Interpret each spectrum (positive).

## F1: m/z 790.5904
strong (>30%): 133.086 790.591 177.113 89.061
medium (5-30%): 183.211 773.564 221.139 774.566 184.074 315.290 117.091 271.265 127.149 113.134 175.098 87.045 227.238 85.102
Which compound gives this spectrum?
Ion C39H84NO14+, likely [M+NH4]+ of C39H80O14; structure open. Confidence 0.89. RT 446 s.
Chance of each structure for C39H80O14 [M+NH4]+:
- CCCCCCCCCCCCCOCCOCCOCCOCCOCCOCCOCCOCCOCCOCCOCCOCCOCCO: 0.37
- CC(C)CCCCCCCCCCOCCOCCOCCOCCOCCOCCOCCOCCOCCOCCOCCOCCOCCO: 0.06
- something else: 0.57
Peak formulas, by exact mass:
- 790.591 = precursor
- 773.564 = C39H81O14+
- 315.290 = C19H39O3+
- 227.238 = C15H31O+
- 221.139 = C10H21O5+
- 183.211 = C13H27+
- 177.113 = C8H17O4+
- 133.086 = C6H13O3+
- 127.149 = C9H19+
- 117.091 = C6H13O2+

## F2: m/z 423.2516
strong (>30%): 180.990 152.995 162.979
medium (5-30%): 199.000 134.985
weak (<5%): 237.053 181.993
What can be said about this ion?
[M+H]+ of C20H39O7P; best candidate, uncertain: dibutyl 2-dibutoxyphosphorylbutanedioate, CCCCOC(=O)CC(C(=O)OCCCC)P(=O)(OCCCC)OCCCC. Class: Organic phosphonic acids and derivatives. Confidence 0.64. RT 448 s.
Chance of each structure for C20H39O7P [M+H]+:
- dibutyl 2-dibutoxyphosphorylbutanedioate, CCCCOC(=O)CC(C(=O)OCCCC)P(=O)(OCCCC)OCCCC: 0.64
- something else: 0.36
Peak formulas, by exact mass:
- 237.053 = C8H14O6P+
- 199.000 = C4H8O7P+
- 180.990 = C4H6O6P+
- 162.979 = C4H4O5P+
- 152.995 = C3H6O5P+
- 134.985 = C3H4O4P+

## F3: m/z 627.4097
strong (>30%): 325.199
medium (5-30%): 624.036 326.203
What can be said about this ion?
Ion formula probably C32H60NaO10+. Confidence 0.87. RT 449 s.

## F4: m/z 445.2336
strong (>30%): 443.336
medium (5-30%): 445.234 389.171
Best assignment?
Ion formula probably C20H39NaO7P+. Much of the strong signal is not assigned to this ion. RT 451 s.

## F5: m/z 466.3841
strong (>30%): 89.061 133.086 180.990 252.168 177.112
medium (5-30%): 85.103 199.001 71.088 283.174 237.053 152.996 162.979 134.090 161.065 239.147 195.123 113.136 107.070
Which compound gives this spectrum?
By mass alone: 133.086 C6H13O3+, 107.070 C4H11O3+. Possible markers: 133.086 (polyethylene glycol unit). No formula scored well. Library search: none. RT 452 s.

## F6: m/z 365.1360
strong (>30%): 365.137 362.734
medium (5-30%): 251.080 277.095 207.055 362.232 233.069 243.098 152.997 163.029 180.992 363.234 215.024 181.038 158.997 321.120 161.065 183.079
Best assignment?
Ion formula probably C20H22NaO5+. This scan alone may not settle the call. RT 455 s.

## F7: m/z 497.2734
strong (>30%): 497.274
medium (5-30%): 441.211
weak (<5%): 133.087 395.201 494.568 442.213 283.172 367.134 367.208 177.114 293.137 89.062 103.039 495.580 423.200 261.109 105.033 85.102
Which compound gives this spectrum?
Ion formula probably C24H42NaO9+. This scan alone may not settle the call. RT 463 s.

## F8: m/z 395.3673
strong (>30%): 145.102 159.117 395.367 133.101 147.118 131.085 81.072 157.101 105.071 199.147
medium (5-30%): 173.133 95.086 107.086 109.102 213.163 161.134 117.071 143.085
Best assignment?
Ion formula probably C29H47+. Confidence 0.88. RT 468 s.
Chance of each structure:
- Ikshusterol, CCC(CCC(C)C1CCC2C3C(O)C=C4CC(O)CCC4(C)C3CCC12C)C(C)C as [M+H-2H2O]+: 0.19
- Stigmast-4-ene-3,6-diol, CCC(CCC(C)C1CCC2C3CC(O)C4=CC(O)CCC4(C)C3CCC12C)C(C)C as [M+H-2H2O]+: 0.04
- CCC(CCC(C)C1CCC2C3C=CC4=CC=CCC4(C)C3CCC12C)C(C)C as [M+H]+: 0.04
- something else: 0.73
Peak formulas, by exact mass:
- 395.367 = precursor
- 213.163 = C16H21+
- 199.147 = C15H19+
- 173.133 = C13H17+
- 159.117 = C12H15+
- 157.101 = C12H13+
- 145.102 = C11H13+
- 143.085 = C11H11+
- 133.101 = C10H13+
- 131.085 = C10H11+
- 117.071 = C9H9+
- 109.102 = C8H13+
- 107.086 = C8H11+
- 95.086 = C7H11+

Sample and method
Organism or sample type: Homo sapiens
Instrument: maXis
Preparation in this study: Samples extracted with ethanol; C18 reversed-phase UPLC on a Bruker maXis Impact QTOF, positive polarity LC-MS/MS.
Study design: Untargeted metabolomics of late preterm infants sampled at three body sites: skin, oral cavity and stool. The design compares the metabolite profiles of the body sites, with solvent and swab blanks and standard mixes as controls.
Material: oral cavity swab
Method: C18 RP-UPLC maXis Impact positive mode
Clinical group: healthy late preterm infant
